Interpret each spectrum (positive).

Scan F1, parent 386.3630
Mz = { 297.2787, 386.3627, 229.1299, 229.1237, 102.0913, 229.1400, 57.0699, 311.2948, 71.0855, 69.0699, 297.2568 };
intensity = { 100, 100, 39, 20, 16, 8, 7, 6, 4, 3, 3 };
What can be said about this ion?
Best ion formula, uncertain: C23H48NO3+. CE 30.
Assigned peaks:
386.3627 = C23H48NO3+ precursor
311.2948 = C20H39O2+ (C3H9NO lost)
297.2787 = C19H37O2+ (C4H11NO lost)
102.0913 = C5H12NO+
71.0855 = C5H11+
57.0699 = C4H9+

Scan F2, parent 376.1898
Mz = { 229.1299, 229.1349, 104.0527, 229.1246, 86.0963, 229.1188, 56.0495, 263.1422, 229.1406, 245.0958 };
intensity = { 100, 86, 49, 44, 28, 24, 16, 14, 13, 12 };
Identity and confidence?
Best ion formula, uncertain: C16H30N3O5S+. CE 30.
Assigned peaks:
263.1422 = C11H23N2O3S+
245.0958 = C10H17N2O3S+
104.0527 = C4H10NS+
86.0963 = C5H12N+
56.0495 = C3H6N+

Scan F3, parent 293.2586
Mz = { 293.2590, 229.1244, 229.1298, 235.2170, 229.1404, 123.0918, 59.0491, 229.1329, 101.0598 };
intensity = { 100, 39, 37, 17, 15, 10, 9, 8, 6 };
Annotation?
By mass alone: 123.0918 C7H11N2+, 59.0491 C3H7O+. No formula scored well. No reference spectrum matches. CE 30.
